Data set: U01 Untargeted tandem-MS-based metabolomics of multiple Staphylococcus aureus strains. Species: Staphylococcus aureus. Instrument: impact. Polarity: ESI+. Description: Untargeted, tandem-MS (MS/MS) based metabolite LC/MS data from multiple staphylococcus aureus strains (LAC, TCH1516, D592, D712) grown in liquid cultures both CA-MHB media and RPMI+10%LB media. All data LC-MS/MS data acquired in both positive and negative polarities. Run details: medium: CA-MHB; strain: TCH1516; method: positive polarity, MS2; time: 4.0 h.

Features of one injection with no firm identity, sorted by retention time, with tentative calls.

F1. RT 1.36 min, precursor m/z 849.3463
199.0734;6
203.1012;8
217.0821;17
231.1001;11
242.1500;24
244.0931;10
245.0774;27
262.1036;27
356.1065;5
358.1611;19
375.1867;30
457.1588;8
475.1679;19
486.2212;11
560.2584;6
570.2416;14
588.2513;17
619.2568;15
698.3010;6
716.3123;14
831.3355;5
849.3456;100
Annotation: Ion formula probably C33H53N8O18+.
Peak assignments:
231.1001: C14H15O3+
831.3355: C33H51N8O17+ (loss of H2O)
849.3456: C33H53N8O18+ (precursor)

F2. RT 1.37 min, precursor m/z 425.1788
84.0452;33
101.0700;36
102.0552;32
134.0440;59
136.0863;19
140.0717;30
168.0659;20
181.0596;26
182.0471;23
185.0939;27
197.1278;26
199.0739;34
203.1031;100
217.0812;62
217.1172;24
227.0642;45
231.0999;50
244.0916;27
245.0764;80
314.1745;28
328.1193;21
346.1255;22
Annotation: Fragments with one fitting formula: 102.0552 C4H8NO2+, 101.0700 C4H9N2O+, 84.0452 C4H6NO+. No confident formula. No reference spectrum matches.

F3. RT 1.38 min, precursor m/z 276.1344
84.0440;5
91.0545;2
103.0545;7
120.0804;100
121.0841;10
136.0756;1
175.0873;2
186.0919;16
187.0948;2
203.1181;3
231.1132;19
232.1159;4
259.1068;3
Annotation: [M+H]+ of C14H17N3O3; a weak lead is Cyclo(S-Phe-S-Gln), NC(=O)CCC1NC(=O)C(Cc2ccccc2)NC1=O or something close to it. Class: Carboxylic acids and derivatives.
Candidates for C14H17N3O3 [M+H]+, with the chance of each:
Cyclo(S-Phe-S-Gln), NC(=O)CCC1NC(=O)C(Cc2ccccc2)NC1=O, p=66%
something else, p=34%
Peak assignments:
84.0440: C4H6NO+ (loss of C10H12N2O2)
103.0545: C8H7+ (loss of C6H11N3O3)
120.0804: C8H10N+ (loss of C6H8N2O3)
186.0919: C12H12NO+ (loss of C2H6N2O2)
231.1132: C13H15N2O2+ (loss of CH3NO)

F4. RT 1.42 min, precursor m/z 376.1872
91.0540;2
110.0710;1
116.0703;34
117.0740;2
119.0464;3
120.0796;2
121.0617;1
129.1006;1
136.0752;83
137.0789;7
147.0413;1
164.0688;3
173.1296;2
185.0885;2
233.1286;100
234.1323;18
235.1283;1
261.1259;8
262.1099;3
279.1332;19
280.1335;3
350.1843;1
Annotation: [M+H]+ of C19H25N3O5; a weak lead is Pro-Tyr-Pro, O=C(NC(Cc1ccc(O)cc1)C(=O)N1CCCC1C(=O)O)C1CCCN1 or something close to it. Class: Polypeptides.
Candidates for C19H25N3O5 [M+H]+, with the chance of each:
Pro-Tyr-Pro, O=C(NC(Cc1ccc(O)cc1)C(=O)N1CCCC1C(=O)O)C1CCCN1, p=64%
Tyr-Pro-Pro, NC(Cc1ccc(O)cc1)C(=O)N1CCCC1C(=O)N1CCCC1C(=O)O, p=8%
something else, p=28%
Peak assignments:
116.0703: C5H10NO2+
136.0752: C8H10NO+
233.1286: C13H17N2O2+ (loss of C6H9NO3)
279.1332: C14H19N2O4+ (loss of C5H7NO)

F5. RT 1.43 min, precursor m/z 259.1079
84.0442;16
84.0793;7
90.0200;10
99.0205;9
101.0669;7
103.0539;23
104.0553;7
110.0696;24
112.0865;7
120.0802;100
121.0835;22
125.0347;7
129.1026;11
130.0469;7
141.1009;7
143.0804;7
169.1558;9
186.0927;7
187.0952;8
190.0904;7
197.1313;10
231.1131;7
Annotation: C14H15N2O3+; most likely C14H14N2O3 as [M+H]+. No structure assigned. This scan alone may not settle the call.
Peak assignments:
84.0442: C4H6NO+ (loss of C10H9NO2)
84.0793: C5H10N+ (loss of C9H5NO3)
103.0539: C8H7+ (loss of C6H8N2O3)
120.0802: C8H10N+ (loss of C6H5NO3)
125.0347: C5H5N2O2+ (loss of C9H10O)
143.0804: C6H11N2O2+ (loss of C8H4O)
231.1131: C13H15N2O2+ (loss of CO)

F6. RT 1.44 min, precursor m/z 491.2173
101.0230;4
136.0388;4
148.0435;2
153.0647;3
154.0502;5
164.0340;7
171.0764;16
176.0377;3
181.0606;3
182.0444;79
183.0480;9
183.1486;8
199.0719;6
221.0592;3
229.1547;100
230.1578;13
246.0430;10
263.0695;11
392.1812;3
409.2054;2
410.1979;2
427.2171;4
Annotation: C20H35N4O8S+; most likely C20H34N4O8S as [M+H]+. No structure assigned. This scan alone may not settle the call.
Peak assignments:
154.0502: C7H8NO3+
164.0340: C8H6NO3+
171.0764: C7H11N2O3+
182.0444: C8H8NO4+
183.1486: C10H19N2O+
229.1547: C11H21N2O3+
246.0430: C9H12NO5S+

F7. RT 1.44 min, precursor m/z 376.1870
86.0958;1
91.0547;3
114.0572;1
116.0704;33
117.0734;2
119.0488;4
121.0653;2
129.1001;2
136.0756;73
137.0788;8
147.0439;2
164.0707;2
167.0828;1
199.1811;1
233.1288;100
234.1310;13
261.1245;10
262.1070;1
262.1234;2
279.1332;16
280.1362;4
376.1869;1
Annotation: [M+H]+ of C19H25N3O5; a weak lead is Pro-Tyr-Pro, O=C(NC(Cc1ccc(O)cc1)C(=O)N1CCCC1C(=O)O)C1CCCN1 or something close to it. Class: Polypeptides.
Candidates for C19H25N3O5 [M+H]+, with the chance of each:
Pro-Tyr-Pro, O=C(NC(Cc1ccc(O)cc1)C(=O)N1CCCC1C(=O)O)C1CCCN1, p=64%
Tyr-Pro-Pro, NC(Cc1ccc(O)cc1)C(=O)N1CCCC1C(=O)N1CCCC1C(=O)O, p=8%
something else, p=28%
Peak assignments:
116.0704: C5H10NO2+
119.0488: C8H7O+
136.0756: C8H10NO+
233.1288: C13H17N2O2+ (loss of C6H9NO3)
279.1332: C14H19N2O4+ (loss of C5H7NO)
376.1869: C19H26N3O5+ (precursor)

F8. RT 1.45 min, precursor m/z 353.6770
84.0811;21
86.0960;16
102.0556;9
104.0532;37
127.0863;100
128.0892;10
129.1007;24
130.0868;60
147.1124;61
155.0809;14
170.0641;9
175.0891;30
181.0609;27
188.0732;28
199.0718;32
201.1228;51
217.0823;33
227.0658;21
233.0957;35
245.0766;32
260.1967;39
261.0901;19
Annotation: Fragments with one fitting formula: 130.0868 C6H12NO2+, 102.0556 C4H8NO2+, 86.0960 C5H12N+, 84.0811 C5H10N+. No confident formula. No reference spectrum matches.

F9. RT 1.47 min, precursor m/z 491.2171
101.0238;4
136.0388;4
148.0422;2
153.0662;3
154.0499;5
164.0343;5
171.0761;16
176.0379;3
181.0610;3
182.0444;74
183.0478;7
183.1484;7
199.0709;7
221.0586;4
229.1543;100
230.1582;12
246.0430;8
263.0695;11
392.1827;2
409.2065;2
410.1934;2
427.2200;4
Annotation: C20H35N4O8S+; most likely C20H34N4O8S as [M+H]+. No structure assigned. This scan alone may not settle the call.
Peak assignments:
154.0499: C7H8NO3+
164.0343: C8H6NO3+
171.0761: C7H11N2O3+
182.0444: C8H8NO4+
183.1484: C10H19N2O+
199.0709: C8H11N2O4+
229.1543: C11H21N2O3+
246.0430: C9H12NO5S+

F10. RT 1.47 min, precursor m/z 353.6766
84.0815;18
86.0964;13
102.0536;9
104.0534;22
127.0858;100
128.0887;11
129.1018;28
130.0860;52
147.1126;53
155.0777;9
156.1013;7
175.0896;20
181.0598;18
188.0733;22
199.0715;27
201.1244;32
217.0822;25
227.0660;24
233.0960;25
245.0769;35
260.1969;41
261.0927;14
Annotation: Fragments with one fitting formula: 102.0536 C4H8NO2+, 86.0964 C5H12N+, 84.0815 C5H10N+. No confident formula. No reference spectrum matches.

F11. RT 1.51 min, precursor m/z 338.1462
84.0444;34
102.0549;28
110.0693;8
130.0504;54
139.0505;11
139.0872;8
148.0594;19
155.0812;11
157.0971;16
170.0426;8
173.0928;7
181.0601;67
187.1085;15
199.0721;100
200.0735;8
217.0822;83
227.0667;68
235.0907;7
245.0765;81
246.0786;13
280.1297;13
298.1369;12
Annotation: Fragments with one fitting formula: 139.0872 C7H11N2O+, 102.0549 C4H8NO2+, 84.0444 C4H6NO+. Candidate ion formulas, none certain: C14H20N5O5+ (score 0.13, explains 94%). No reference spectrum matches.

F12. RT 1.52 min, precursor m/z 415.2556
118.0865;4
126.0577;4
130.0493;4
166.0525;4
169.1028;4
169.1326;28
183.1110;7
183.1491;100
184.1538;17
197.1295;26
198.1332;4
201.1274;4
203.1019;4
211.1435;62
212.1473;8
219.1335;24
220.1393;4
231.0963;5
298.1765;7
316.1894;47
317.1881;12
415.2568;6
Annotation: C19H35N4O6+; most likely C19H34N4O6 as [M+H]+. No structure assigned. Class: Polypeptides.
Peak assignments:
169.1326: C9H17N2O+
183.1110: C9H15N2O2+
183.1491: C10H19N2O+
203.1019: C8H15N2O4+
211.1435: C11H19N2O2+
219.1335: C9H19N2O4+ (loss of C10H16N2O2)
231.0963: C9H15N2O5+ (loss of C10H20N2O)
415.2568: C19H35N4O6+ (precursor)

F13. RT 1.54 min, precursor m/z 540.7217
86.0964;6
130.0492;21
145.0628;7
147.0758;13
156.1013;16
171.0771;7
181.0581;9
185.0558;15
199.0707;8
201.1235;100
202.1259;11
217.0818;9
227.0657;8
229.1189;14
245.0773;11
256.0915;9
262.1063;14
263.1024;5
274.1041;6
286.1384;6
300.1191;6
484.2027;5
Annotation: Fragments with one fitting formula: 130.0492 C5H8NO3+, 86.0964 C5H12N+. No confident formula. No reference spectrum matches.

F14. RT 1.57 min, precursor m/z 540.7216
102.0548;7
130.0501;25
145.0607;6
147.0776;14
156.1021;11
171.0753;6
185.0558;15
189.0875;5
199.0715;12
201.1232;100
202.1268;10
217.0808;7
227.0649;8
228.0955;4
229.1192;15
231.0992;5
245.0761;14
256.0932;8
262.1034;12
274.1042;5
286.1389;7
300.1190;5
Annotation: Fragments with one fitting formula: 156.1021 C8H14NO2+, 102.0548 C4H8NO2+. No confident formula. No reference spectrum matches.

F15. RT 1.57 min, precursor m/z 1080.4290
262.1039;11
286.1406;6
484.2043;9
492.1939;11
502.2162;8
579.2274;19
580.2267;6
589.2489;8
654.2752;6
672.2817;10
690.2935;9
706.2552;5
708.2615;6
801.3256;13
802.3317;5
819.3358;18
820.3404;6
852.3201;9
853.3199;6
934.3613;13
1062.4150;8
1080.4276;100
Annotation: Precursor loses H2O to 1062.4150, C6H10O4 to 934.3613. No confident formula. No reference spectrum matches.
